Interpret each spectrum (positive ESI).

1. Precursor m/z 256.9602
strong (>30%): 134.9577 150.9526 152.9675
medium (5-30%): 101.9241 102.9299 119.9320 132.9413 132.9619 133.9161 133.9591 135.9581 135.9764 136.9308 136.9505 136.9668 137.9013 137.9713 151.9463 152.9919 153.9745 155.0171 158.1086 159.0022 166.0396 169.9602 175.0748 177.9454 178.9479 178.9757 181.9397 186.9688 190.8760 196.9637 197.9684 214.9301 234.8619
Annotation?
Reads as inorganic or metal-containing ion. A better scan would help confirm this. Retention 0.6 min.

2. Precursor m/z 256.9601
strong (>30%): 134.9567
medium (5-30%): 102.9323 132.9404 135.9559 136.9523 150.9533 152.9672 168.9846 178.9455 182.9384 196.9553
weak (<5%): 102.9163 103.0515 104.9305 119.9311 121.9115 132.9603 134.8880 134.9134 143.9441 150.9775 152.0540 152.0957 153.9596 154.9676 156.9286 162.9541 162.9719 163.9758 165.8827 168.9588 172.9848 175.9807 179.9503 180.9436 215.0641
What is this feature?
Reads as inorganic or metal-containing ion. Retention 0.7 min.

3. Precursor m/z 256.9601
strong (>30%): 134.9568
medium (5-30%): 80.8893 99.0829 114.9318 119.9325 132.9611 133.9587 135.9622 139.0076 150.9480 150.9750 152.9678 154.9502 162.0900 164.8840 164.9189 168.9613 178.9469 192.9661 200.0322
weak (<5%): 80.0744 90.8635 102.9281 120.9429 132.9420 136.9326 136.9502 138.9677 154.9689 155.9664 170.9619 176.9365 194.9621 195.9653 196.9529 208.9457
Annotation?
Reads as inorganic or metal-containing ion. Retention 0.8 min.

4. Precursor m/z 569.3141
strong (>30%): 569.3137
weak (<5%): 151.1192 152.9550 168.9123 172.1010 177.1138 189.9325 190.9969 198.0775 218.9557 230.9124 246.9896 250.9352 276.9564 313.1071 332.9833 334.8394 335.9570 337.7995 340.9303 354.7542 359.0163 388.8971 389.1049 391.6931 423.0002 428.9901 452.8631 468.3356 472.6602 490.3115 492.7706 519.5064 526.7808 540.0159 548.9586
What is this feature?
The ion is C24H50NaO13+. Another ion of the same compound would help confirm this. Retention 1.2 min.

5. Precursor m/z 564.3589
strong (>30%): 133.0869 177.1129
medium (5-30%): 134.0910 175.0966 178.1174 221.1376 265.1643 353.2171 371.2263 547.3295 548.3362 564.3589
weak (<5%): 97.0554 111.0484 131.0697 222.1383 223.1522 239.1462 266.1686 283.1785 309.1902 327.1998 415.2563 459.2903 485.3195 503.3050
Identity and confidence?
[M+NH4]+ of C24H50O13, probably dodecaethylene glycol, OCCOCCOCCOCCOCCOCCOCCOCCOCCOCCOCCOCCO. Likely class: Organooxygen compounds. Retention 1.2 min.
Chance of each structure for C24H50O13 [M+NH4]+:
- dodecaethylene glycol, OCCOCCOCCOCCOCCOCCOCCOCCOCCOCCOCCOCCO, p=0.80
- something else, p=0.20
Assigned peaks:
- 564.3589 C24H54NO13+ precursor
- 547.3295 C24H51O13+ (loss of NH3)
- 371.2263 C16H35O9+ (*OCCOCCOCCOCCOCCOCCOCCOCCO)
- 309.1902 C14H29O7+ (*CCOCCOCCOCCOCCOCCOCCO)
- 265.1643 C12H25O6+ (*CCOCCOCCOCCOCCOCCO)
- 221.1376 C10H21O5+ (*CCOCCOCCOCCOCCO)
- 177.1129 C8H17O4+ (*CCOCCOCCOCCO)
- 175.0966 C8H15O4+
- 133.0869 C6H13O3+ (*CCOCCOCCO)
- 131.0697 C6H11O3+

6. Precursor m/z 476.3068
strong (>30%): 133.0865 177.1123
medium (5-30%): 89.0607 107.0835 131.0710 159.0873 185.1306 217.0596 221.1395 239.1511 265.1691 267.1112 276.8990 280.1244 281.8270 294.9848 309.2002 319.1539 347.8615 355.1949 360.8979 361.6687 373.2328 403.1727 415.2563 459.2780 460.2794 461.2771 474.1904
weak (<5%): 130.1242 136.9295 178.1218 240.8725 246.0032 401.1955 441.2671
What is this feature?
[M+NH4]+ of C20H42O11, probably decaethylene glycol, OCCOCCOCCOCCOCCOCCOCCOCCOCCOCCO. Retention 1.4 min.
Chance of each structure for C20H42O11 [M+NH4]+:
- decaethylene glycol, OCCOCCOCCOCCOCCOCCOCCOCCOCCOCCO, p=0.83
- something else, p=0.17
Assigned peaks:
- 459.2780 C20H43O11+ (loss of NH3)
- 441.2671 C20H41O10+ (loss of H2O + NH3)
- 415.2563 C18H39O10+ (*OCCOCCOCCOCCOCCOCCOCCOCCOCCO)
- 239.1511 C10H23O6+ (*OCCOCCOCCOCCOCCO)
- 221.1395 C10H21O5+ (*CCOCCOCCOCCOCCO)
- 185.1306 C14H17+
- 178.1218 C11H16NO+
- 177.1123 C8H17O4+ (*CCOCCOCCOCCO)
- 133.0865 C6H13O3+ (*CCOCCOCCO)
- 131.0710 C6H11O3+
- 89.0607 C4H9O2+ (*CCOCCO)

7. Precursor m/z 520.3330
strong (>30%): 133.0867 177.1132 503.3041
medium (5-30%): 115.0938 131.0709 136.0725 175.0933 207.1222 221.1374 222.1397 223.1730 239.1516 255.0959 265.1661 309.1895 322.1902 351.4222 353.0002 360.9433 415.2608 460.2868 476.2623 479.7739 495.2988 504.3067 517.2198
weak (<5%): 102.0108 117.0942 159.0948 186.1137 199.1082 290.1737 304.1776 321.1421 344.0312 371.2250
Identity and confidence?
[M+NH4]+ of C22H46O12, probably undecaethylene glycol, OCCOCCOCCOCCOCCOCCOCCOCCOCCOCCOCCO. Likely class: Organooxygen compounds. Retention 1.4 min.
Chance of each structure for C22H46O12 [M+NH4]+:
- undecaethylene glycol, OCCOCCOCCOCCOCCOCCOCCOCCOCCOCCOCCO, p=0.83
- something else, p=0.17
Assigned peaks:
- 503.3041 C22H47O12+ (loss of NH3)
- 371.2250 C16H35O9+ (*OCCOCCOCCOCCOCCOCCOCCOCCO)
- 265.1661 C12H25O6+ (*CCOCCOCCOCCOCCOCCO)
- 221.1374 C10H21O5+ (*CCOCCOCCOCCOCCO)
- 207.1222 C9H19O5+ (*COCCOCCOCCOCCO)
- 186.1137 C9H16NO3+
- 177.1132 C8H17O4+ (*CCOCCOCCOCCO)
- 133.0867 C6H13O3+ (*CCOCCOCCO)
- 131.0709 C6H11O3+

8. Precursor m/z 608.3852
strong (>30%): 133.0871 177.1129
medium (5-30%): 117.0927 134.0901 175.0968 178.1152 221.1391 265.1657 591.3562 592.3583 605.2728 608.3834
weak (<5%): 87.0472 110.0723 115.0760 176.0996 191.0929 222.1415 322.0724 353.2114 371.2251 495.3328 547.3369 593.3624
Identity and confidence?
[M+NH4]+ of C26H54O14, probably HO-PEG13-OH, OCCOCCOCCOCCOCCOCCOCCOCCOCCOCCOCCOCCOCCO. Likely class: Organooxygen compounds. Retention 1.4 min.
Chance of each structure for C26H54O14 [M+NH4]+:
- HO-PEG13-OH, OCCOCCOCCOCCOCCOCCOCCOCCOCCOCCOCCOCCOCCO, p=0.72
- something else, p=0.28
Assigned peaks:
- 608.3834 C26H58NO14+ precursor
- 591.3562 C26H55O14+ (loss of NH3)
- 547.3369 C24H51O13+ (*OCCOCCOCCOCCOCCOCCOCCOCCOCCOCCOCCOCCO)
- 371.2251 C16H35O9+ (*OCCOCCOCCOCCOCCOCCOCCOCCO)
- 265.1657 C12H25O6+ (*CCOCCOCCOCCOCCOCCO)
- 221.1391 C10H21O5+ (*CCOCCOCCOCCOCCO)
- 191.0929 C8H15O5+
- 177.1129 C8H17O4+ (*CCOCCOCCOCCO)
- 175.0968 C8H15O4+
- 133.0871 C6H13O3+ (*CCOCCOCCO)
- 117.0927 C6H13O2+

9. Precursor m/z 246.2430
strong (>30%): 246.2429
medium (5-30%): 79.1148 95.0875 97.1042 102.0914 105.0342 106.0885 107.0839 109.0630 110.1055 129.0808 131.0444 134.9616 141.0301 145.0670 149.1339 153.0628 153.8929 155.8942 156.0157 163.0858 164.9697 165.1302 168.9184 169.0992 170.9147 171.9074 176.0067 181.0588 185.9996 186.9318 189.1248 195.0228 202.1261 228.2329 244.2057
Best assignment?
Tentative composition C14H32NO2+. Retention 1.8 min.

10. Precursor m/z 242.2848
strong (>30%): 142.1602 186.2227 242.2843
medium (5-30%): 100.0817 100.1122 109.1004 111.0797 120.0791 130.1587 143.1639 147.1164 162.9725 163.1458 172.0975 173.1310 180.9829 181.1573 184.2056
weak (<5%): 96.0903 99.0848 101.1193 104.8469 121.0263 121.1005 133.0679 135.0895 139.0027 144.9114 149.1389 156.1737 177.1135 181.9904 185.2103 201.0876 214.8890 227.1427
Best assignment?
[M]+ of C16H36N, probably Tetrabutylammonium, CCCC[N+](CCCC)(CCCC)CCCC. Likely class: Organonitrogen compounds. Retention 1.9 min.
Chance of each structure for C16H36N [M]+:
- Tetrabutylammonium, CCCC[N+](CCCC)(CCCC)CCCC, p=0.90
- something else, p=0.10
Assigned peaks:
- 242.2843 C16H36N+ precursor
- 186.2227 C12H28N+ (loss of C4H8)
- 184.2056 C12H26N+ (loss of C4H10)
- 156.1737 C10H22N+ (loss of C6H14)
- 142.1602 C9H20N+ (loss of C7H16)
- 130.1587 C8H20N+ (loss of C8H16)
- 100.1122 C6H14N+ (loss of C10H22)

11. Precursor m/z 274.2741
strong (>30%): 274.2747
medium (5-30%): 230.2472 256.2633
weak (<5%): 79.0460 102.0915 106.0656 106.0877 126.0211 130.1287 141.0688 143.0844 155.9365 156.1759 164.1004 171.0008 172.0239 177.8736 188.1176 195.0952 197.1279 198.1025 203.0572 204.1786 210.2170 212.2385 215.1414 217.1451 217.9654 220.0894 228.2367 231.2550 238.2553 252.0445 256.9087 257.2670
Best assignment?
[M+H]+ of C16H35NO2; a weak lead is Lauryldiethanolamine, CCCCCCCCCCCCN(CCO)CCO or something close to it. Retention 2.0 min.
Chance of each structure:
- Lauryldiethanolamine, CCCCCCCCCCCCN(CCO)CCO as [M+H]+, p=0.32
- Palmitic acid, CCCCCCCCCCCCCCCC(=O)O as [M+NH4]+, p=0.03
- something else, p=0.65
Assigned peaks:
- 274.2747 C16H36NO2+ precursor
- 256.2633 C16H34NO+ (loss of H2O)
- 230.2472 C14H32NO+ (loss of C2H4O)
- 212.2385 C14H30N+ (loss of C2H6O2)
- 156.1759 C10H22N+ (loss of C6H14O2)
- 106.0877 C4H12NO2+ (loss of C12H24)
- 102.0915 C5H12NO+ (loss of C11H24O)

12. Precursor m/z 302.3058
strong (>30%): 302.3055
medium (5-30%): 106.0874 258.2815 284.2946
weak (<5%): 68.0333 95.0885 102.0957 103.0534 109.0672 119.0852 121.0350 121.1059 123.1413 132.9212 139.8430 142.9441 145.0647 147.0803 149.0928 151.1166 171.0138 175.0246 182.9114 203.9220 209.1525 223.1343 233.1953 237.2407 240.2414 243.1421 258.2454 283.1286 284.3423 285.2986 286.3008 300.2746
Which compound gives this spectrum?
Tentative composition C18H40NO2+. Retention 2.1 min.
Assigned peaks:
- 302.3055 C18H40NO2+ precursor
- 284.2946 C18H38NO+ (loss of H2O)
- 258.2815 C16H36NO+ (loss of C2H4O)
- 258.2454 C15H32NO2+ (loss of C3H8)
- 106.0874 C4H12NO2+ (loss of C14H28)

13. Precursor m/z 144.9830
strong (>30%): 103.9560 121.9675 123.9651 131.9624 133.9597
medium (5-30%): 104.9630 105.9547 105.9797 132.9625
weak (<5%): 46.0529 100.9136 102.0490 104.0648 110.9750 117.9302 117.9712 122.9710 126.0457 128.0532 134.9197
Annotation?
Reads as inorganic or metal-containing ion. Retention 2.1 min.

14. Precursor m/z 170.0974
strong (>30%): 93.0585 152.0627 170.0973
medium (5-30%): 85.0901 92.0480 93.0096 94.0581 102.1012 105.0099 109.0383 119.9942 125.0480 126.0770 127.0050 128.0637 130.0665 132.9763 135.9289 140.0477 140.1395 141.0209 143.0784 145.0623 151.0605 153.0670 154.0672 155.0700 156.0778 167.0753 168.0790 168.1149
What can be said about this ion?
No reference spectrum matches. Candidate ion formulas, none certain: C12H12N+ (46% of fragment height). Top candidate: [M+H]+ of C12H11N. If C12H12N+: fragments: 140.0477 C10H6N+, 130.0665 C9H8N+, 92.0480 C6H6N+. Retention 2.3 min.

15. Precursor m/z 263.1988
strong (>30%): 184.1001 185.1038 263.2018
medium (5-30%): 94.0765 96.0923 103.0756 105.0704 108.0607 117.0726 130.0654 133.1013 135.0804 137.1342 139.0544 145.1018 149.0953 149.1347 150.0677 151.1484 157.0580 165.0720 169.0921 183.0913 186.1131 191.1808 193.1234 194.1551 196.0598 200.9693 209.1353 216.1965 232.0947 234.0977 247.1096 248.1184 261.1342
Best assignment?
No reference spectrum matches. No formula scored well. Retention 2.5 min.

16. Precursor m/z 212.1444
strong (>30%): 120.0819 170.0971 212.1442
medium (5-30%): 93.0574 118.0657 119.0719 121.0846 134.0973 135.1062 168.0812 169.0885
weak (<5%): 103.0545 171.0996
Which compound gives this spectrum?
Tentatively N-phenyl-4-propan-2-ylaniline, CC(C)c1ccc(Nc2ccccc2)cc1 (C15H17N, [M+H]+). Likely class: Benzene and substituted derivatives. Retention 2.6 min.
Chance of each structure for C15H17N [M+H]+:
- N-phenyl-4-propan-2-ylaniline, CC(C)c1ccc(Nc2ccccc2)cc1, p=0.66
- something else, p=0.34
Assigned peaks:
- 212.1442 C15H18N+ precursor
- 170.0971 C12H12N+ (loss of C3H6)
- 168.0812 C12H10N+ (loss of C3H8)
- 134.0973 C9H12N+ (loss of C6H6)
- 120.0819 C8H10N+ (loss of C7H8)
- 118.0657 C8H8N+ (loss of C7H10)
- 103.0545 C8H7+ (loss of C7H11N)

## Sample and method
MS platform: maXis
Run type: blank
Title: Cave Bacteria Metabolic Profiling
Accession: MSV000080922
